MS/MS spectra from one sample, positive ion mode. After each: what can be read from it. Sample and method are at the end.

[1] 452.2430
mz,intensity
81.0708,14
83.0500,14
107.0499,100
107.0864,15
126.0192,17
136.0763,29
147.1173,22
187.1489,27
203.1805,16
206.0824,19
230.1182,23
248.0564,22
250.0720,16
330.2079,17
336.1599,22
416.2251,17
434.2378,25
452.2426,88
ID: Low-mass fragments fit 147.1173 C11H15+, 136.0763 C8H10NO+, 126.0192 C5H4NO3+, 107.0864 C8H11+, 107.0499 C7H7O+, 83.0500 C5H7O+, 81.0708 C6H9+. Commonly read as 136.0763 (tyrosine immonium), though other structures fit. No formula scored well. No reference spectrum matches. tR 390 s.

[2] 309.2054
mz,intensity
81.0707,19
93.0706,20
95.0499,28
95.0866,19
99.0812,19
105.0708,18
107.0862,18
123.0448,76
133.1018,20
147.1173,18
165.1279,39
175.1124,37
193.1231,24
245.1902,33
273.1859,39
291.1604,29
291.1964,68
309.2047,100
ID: Ion C16H30NaO4+, likely [M+Na]+ of C16H30O4; structure open. This ion alone may not settle the call. Estimated probability 0.73. tR 384 s.
Peaks:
81.0707 = C6H9+
93.0706 = C7H9+
95.0499 = C6H7O+
95.0866 = C7H11+
99.0812 = C6H11O+
105.0708 = C8H9+
107.0862 = C8H11+
123.0448 = C7H7O2+
133.1018 = C10H13+
147.1173 = C11H15+
165.1279 = C11H17O+
309.2047 = C16H30NaO4+ (precursor)

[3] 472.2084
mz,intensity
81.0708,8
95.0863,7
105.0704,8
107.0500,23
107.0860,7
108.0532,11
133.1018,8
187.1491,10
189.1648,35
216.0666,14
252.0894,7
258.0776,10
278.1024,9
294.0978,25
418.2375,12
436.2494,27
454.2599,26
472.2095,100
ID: Low-mass fragments fit 133.1018 C10H13+, 107.0860 C8H11+, 107.0500 C7H7O+, 105.0704 C8H9+, 95.0863 C7H11+, 81.0708 C6H9+. No formula scored well. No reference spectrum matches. tR 379 s.

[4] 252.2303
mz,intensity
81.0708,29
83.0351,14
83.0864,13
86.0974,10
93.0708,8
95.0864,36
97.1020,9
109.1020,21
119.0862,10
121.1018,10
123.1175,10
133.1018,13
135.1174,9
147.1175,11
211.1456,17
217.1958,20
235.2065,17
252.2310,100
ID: Low-mass fragments fit 86.0974 C5H12N+. Commonly read as 86.0974 (leucine or isoleucine immonium), though other structures fit. No formula scored well. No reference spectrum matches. tR 389 s.

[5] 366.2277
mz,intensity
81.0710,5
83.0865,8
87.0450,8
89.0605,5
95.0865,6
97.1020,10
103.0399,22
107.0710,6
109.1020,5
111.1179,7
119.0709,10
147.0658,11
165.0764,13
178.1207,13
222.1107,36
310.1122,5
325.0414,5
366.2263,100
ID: Low-mass fragments fit 119.0709 C5H11O3+, 111.1179 C8H15+, 109.1020 C8H13+, 107.0710 C4H11O3+, 103.0399 C4H7O3+, 97.1020 C7H13+, 95.0865 C7H11+, 89.0605 C4H9O2+, 87.0450 C4H7O2+, 83.0865 C6H11+. No formula scored well. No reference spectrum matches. tR 386 s.

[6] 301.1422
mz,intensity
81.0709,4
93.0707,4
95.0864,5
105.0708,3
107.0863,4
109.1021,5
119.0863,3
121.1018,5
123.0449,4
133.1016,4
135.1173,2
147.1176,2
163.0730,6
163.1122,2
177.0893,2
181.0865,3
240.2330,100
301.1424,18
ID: Tentative composition C16H22NaO4+. Much of the strong signal is not assigned to this ion. tR 381 s.

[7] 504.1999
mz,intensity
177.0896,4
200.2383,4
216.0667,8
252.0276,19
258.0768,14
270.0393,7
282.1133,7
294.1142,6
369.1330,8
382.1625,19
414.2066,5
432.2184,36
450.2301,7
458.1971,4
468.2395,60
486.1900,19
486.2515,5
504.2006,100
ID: Ion C27H31NNaO7+, likely [M+Na]+ of C27H31NO7; structure open. A better scan would help confirm this. Estimated probability 0.80. tR 375 s.
Peaks:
177.0896 = C9H14NaO2+
216.0667 = C12H10NO3+
252.0276 = C12H7NNaO4+
258.0768 = C14H12NO4+
270.0393 = C12H9NNaO5+
282.1133 = C17H16NO3+
294.1142 = C18H16NO3+
369.1330 = C19H22NaO6+
414.2066 = C25H29NNaO3+
458.1971 = C26H29NNaO5+
486.1900 = C27H29NNaO6+
504.2006 = C27H31NNaO7+ (precursor)

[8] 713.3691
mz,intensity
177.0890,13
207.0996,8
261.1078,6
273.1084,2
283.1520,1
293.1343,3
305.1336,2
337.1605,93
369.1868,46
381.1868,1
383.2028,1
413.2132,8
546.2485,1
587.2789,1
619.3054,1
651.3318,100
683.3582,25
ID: Mass differences fit CH2O to 683.3582. No formula scored well. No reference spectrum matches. tR 373 s.

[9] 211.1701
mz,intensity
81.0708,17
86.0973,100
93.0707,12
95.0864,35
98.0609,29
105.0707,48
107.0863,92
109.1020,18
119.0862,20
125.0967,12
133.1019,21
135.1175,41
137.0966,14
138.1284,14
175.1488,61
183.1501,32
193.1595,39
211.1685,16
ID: Mass differences fit H2O to 193.1595, 2 H2O to 175.1488. Low-mass fragments fit 138.1284 C9H16N+, 137.0966 C9H13O+, 135.1175 C10H15+, 125.0967 C8H13O+, 109.1020 C8H13+, 107.0863 C8H11+, 95.0864 C7H11+, 93.0707 C7H9+, 81.0708 C6H9+. No formula scored well. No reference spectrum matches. tR 380 s.

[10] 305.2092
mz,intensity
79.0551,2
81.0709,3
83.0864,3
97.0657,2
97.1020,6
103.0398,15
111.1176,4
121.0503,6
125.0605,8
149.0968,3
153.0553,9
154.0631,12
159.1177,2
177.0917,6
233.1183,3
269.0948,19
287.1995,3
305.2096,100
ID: Mass differences fit H2O to 287.1995. Low-mass fragments fit 125.0605 C7H9O2+, 121.0503 C4H9O4+, 111.1176 C8H15+, 103.0398 C4H7O3+, 97.1020 C7H13+, 97.0657 C6H9O+, 83.0864 C6H11+, 81.0709 C6H9+, 79.0551 C6H7+. No formula scored well. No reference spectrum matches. tR 373 s.

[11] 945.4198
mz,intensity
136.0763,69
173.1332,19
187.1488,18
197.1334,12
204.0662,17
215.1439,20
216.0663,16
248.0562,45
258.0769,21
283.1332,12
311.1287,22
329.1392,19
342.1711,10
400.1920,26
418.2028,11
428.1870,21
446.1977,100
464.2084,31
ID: Low-mass fragments fit 173.1332 C13H17+, 136.0763 C8H10NO+. Commonly read as 136.0763 (tyrosine immonium), though other structures fit. No formula scored well. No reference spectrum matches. tR 385 s.

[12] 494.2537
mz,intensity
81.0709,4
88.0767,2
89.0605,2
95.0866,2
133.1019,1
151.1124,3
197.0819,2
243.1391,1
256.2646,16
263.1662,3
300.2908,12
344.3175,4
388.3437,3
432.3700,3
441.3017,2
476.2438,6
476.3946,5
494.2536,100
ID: Composition C27H37NNaO6+; not identified further. This ion alone may not settle the call. tR 372 s.

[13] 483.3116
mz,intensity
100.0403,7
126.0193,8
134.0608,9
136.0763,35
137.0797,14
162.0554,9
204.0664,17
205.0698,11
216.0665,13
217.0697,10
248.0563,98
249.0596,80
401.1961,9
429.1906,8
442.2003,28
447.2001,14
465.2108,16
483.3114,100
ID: Composition C28H44NaO5+; not identified further. This ion alone may not settle the call. Much of the strong signal is not assigned to this ion. tR 374 s.

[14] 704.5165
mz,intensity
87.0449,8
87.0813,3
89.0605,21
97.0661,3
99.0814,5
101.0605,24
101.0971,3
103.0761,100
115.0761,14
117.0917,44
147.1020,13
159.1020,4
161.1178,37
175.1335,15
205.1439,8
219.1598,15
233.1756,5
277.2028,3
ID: Ion C34H74NO13+, likely [M+NH4]+ of C34H70O13; structure open. Class: Organooxygen compounds. Estimated probability 0.73. tR 375 s.
Peaks:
87.0449 = C4H7O2+
89.0605 = C4H9O2+
99.0814 = C6H11O+
101.0605 = C5H9O2+
103.0761 = C5H11O2+
115.0761 = C6H11O2+
117.0917 = C6H13O2+
147.1020 = C7H15O3+
159.1020 = C8H15O3+
161.1178 = C8H17O3+
175.1335 = C9H19O3+
205.1439 = C10H21O4+
219.1598 = C11H23O4+
233.1756 = C12H25O4+

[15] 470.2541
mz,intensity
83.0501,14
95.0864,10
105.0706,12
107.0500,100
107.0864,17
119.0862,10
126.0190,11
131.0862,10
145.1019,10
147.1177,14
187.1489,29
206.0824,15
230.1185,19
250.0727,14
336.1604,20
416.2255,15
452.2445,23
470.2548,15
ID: Ion C27H36NO6+, likely [M+H]+ of C27H35NO6; structure open. Estimated probability 0.83. tR 387 s.
Peaks:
83.0501 = C5H7O+
95.0864 = C7H11+
105.0706 = C8H9+
107.0500 = C7H7O+
107.0864 = C8H11+
119.0862 = C9H11+
126.0190 = C5H4NO3+
131.0862 = C10H11+
145.1019 = C11H13+
147.1177 = C11H15+
187.1489 = C14H19+
206.0824 = C11H12NO3+
230.1185 = C14H16NO2+
250.0727 = C12H12NO5+
336.1604 = C21H22NO3+
416.2255 = C27H30NO3+
452.2445 = C27H34NO5+
470.2548 = C27H36NO6+ (precursor)

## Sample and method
Source: Epicoccum nigrum
Mass spectrometer: Q Exactive
Preparation in this study: Crude extracts of 1 L cultures grown for 1 week; analysed on a Q Exactive mass spectrometer.
Material: crude extract of culture
Time: 1 week
Setting: dark
Strain: cf0051
Study: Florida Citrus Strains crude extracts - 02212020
Keywords: citrus
